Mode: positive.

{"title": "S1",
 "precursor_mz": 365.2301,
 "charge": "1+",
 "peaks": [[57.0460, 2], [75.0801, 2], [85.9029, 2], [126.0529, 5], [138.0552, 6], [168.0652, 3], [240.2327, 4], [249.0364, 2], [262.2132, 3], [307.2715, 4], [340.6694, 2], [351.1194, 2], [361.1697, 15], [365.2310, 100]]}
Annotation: By mass alone: 138.0552 C7H8NO2+, 75.0801 C4H11O+. Retention 4.9 min.

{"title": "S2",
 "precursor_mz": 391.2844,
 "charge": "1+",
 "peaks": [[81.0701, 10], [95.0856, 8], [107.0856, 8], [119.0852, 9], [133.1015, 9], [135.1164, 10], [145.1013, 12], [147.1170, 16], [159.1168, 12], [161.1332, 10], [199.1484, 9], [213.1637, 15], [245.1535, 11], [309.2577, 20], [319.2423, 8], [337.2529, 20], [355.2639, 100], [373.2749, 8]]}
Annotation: Likely formula C24H38O4 ([M+H]+, ion C24H39O4+). Likely class: Steroids and steroid derivatives. Retention 5.0 min.
Fragment ions: 81.0701 C6H9+ | 95.0856 C7H11+ | 107.0856 C8H11+ | 119.0852 C9H11+ | 133.1015 C10H13+ | 135.1164 C10H15+ | 145.1013 C11H13+ | 147.1170 C11H15+ | 159.1168 C12H15+ | 161.1332 C12H17+ | 199.1484 C15H19+ (loss of C9H20O4) | 213.1637 C16H21+ (loss of C8H18O4) | 245.1535 C16H21O2+ (loss of C8H18O2) | 309.2577 C23H33+ (loss of CH6O4) | 319.2423 C24H31+ (loss of H8O4) | 337.2529 C24H33O+ (loss of 3 H2O) | 355.2639 C24H35O2+ (loss of 2 H2O) | 373.2749 C24H37O3+ (loss of H2O)
Structure candidates for C24H38O4 [M+H]+, most likely first: Apocholic acid, CC(CCC(=O)O)C1CCC2=C3CCC4CC(O)CCC4(C)C3CC(O)C21C (30%) | CC(CCC(=O)O)C1CCC2C3CCC4CCCCC4(C)C3C(=O)C(O)C12C (8%) | 3beta-Hydroxy-11-oxo-5beta-cholan-24-oic Acid, CC(CCC(=O)O)C1CCC2C3CCC4CC(O)CCC4(C)C3C(=O)CC12C (6%) | 3a,7k-chenodeoxy-cholic-acid, CC(CCC(=O)O)C1CCC2C3C(=O)CC4CC(O)CCC4(C)C3CCC12C (4%) | something else (52%)

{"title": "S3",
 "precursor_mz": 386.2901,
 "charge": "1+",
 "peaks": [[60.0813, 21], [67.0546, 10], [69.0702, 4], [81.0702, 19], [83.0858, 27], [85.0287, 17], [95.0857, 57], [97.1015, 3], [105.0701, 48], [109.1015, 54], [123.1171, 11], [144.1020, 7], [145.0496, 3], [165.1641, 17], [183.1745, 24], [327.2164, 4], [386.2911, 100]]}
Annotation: A weak lead: CAR 14:1;O, C21H39NO5, [M+H]+. Retention 5.1 min.
Fragment ions: 60.0813 C3H10N+ | 67.0546 C5H7+ | 69.0702 C5H9+ | 81.0702 C6H9+ | 83.0858 C6H11+ | 85.0287 C4H5O2+ | 95.0857 C7H11+ | 97.1015 C7H13+ | 105.0701 C8H9+ | 109.1015 C8H13+ | 123.1171 C9H15+ | 144.1020 C7H14NO2+ | 145.0496 C6H9O4+ | 165.1641 C12H21+ | 183.1745 C12H23O+ | 327.2164 C18H31O5+ (loss of C3H9N) | 386.2911 precursor

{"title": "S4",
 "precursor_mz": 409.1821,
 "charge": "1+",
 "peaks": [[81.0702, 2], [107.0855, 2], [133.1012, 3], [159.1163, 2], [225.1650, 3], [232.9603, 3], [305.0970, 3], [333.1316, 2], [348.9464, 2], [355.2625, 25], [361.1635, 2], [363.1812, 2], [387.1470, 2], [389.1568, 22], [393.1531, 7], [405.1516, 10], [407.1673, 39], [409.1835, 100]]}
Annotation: By mass alone: 133.1012 C10H13+, 107.0855 C8H11+, 81.0702 C6H9+. Retention 5.0 min.

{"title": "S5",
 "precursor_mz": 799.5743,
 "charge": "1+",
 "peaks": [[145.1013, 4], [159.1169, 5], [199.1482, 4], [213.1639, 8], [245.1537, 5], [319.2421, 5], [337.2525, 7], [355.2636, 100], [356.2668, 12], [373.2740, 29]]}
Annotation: Tentative composition C48H79O9+. This ion alone may not settle the call. Retention 4.9 min.
Fragment ions: 145.1013 C11H13+ | 159.1169 C12H15+ | 199.1482 C15H19+ | 213.1639 C16H21+ | 245.1537 C16H21O2+ | 319.2421 C24H31+ | 337.2525 C24H33O+ | 355.2636 C24H35O2+ | 373.2740 C24H37O3+

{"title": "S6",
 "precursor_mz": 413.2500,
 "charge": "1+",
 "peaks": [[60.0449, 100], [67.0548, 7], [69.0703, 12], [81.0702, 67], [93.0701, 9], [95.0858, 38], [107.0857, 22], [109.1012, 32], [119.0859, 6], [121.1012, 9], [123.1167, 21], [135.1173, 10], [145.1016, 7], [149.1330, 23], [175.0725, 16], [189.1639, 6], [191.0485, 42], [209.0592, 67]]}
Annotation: By mass alone: 149.1330 C11H17+, 145.1016 C11H13+, 135.1173 C10H15+, 123.1167 C9H15+, 121.1012 C9H13+, 119.0859 C9H11+, 109.1012 C8H13+, 107.0857 C8H11+, 95.0858 C7H11+, 93.0701 C7H9+, 81.0702 C6H9+, 69.0703 C5H9+, 67.0548 C5H7+, 60.0449 C2H6NO+. Retention 5.1 min.

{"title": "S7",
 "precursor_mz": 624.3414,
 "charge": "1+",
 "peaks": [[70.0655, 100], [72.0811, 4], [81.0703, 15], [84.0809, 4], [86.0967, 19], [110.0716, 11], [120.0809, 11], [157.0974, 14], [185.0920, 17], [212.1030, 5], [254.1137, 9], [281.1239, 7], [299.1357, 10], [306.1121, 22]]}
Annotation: By mass alone: 157.0974 C7H13N2O2+, 120.0809 C8H10N+, 110.0716 C5H8N3+, 86.0967 C5H12N+, 81.0703 C6H9+, 70.0655 C4H8N+. Retention 5.1 min.

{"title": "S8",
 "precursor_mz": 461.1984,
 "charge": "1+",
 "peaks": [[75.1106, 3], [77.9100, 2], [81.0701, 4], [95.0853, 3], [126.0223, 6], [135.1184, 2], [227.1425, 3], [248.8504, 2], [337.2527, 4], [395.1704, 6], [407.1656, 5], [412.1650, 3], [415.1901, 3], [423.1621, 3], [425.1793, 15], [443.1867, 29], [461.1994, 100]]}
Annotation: By mass alone: 95.0853 C7H11+, 81.0701 C6H9+. Retention 4.9 min.

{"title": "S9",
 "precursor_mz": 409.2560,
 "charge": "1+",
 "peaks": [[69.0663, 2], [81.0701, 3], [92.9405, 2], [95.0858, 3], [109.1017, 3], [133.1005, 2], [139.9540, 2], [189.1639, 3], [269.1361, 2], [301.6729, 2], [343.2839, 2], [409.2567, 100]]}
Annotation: Tentative composition C21H38NaO6+. This ion alone may not settle the call. Retention 5.2 min.
Fragment ions: 81.0701 C6H9+ | 95.0858 C7H11+ | 109.1017 C8H13+ | 133.1005 C10H13+ | 189.1639 C14H21+ | 269.1361 C12H22NaO5+ (loss of C9H16O) | 409.2567 precursor

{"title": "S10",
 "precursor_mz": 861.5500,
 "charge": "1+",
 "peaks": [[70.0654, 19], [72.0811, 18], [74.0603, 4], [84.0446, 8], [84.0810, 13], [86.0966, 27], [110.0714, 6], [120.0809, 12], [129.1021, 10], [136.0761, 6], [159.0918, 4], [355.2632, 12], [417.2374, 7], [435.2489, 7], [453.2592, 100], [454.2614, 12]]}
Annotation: By mass alone: 136.0761 C8H10NO+, 120.0809 C8H10N+, 110.0714 C5H8N3+, 86.0966 C5H12N+, 84.0810 C5H10N+, 84.0446 C4H6NO+, 72.0811 C4H10N+, 70.0654 C4H8N+. Retention 5.0 min.

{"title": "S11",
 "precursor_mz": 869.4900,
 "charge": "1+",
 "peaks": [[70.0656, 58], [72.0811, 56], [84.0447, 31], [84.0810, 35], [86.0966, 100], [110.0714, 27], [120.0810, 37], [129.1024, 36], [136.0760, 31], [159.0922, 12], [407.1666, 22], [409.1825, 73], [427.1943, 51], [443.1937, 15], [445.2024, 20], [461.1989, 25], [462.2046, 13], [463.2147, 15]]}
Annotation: By mass alone: 159.0922 C10H11N2+, 136.0760 C8H10NO+, 120.0810 C8H10N+, 110.0714 C5H8N3+, 86.0966 C5H12N+, 84.0810 C5H10N+, 84.0447 C4H6NO+, 72.0811 C4H10N+, 70.0656 C4H8N+. Retention 4.9 min.

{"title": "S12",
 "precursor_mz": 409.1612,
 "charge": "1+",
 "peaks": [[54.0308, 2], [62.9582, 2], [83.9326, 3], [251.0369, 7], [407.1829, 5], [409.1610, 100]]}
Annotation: Tentative composition C22H26NaO6+. This scan alone may not settle the call. Retention 5.1 min.

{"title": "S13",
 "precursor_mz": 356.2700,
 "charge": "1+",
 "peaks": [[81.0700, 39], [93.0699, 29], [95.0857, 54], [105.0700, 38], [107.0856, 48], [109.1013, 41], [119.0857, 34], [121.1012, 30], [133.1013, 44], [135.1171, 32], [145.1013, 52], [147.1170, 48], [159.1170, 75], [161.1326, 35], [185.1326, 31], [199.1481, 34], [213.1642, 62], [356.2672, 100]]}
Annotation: By mass alone: 161.1326 C12H17+, 159.1170 C12H15+, 147.1170 C11H15+, 145.1013 C11H13+, 135.1171 C10H15+, 133.1013 C10H13+, 121.1012 C9H13+, 119.0857 C9H11+, 109.1013 C8H13+, 107.0856 C8H11+, 105.0700 C8H9+, 95.0857 C7H11+, 93.0699 C7H9+, 81.0700 C6H9+. Retention 4.9 min.

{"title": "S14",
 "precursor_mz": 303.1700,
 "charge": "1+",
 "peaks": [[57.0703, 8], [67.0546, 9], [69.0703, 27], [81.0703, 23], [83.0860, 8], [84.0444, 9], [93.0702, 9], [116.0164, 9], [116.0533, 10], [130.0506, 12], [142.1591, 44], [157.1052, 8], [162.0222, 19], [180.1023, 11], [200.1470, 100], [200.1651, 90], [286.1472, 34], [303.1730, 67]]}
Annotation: By mass alone: 130.0506 C5H8NO3+, 93.0702 C7H9+, 84.0444 C4H6NO+, 83.0860 C6H11+, 81.0703 C6H9+, 69.0703 C5H9+, 67.0546 C5H7+, 57.0703 C4H9+. Retention 4.9 min.

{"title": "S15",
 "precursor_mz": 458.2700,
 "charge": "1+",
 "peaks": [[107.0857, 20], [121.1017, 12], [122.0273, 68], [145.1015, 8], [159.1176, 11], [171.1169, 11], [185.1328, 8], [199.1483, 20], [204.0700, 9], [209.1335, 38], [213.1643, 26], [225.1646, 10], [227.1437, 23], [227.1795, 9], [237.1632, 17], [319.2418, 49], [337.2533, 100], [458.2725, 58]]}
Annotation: Tentative composition C27H40NO3S+. Retention 4.8 min.
Fragment ions: 107.0857 C8H11+ | 121.1017 C9H13+ | 122.0273 C3H8NO2S+ | 145.1015 C11H13+ | 159.1176 C12H15+ | 171.1169 C13H15+ | 185.1328 C14H17+ | 199.1483 C15H19+ | 204.0700 C8H14NO3S+ | 209.1335 C16H17+ | 213.1643 C16H21+ | 225.1646 C17H21+ | 227.1437 C16H19O+ | 227.1795 C17H23+ | 237.1632 C18H21+ | 319.2418 C24H31+ (loss of C3H9NO3S) | 337.2533 C24H33O+ (loss of C3H7NO2S) | 458.2725 precursor

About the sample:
Sample origin: Mus musculus
Acquired on: Q Exactive
Extract: methanol-water (1:1)
Method: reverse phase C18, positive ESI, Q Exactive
Data set: ABX 3D Mouse Plates 1-16
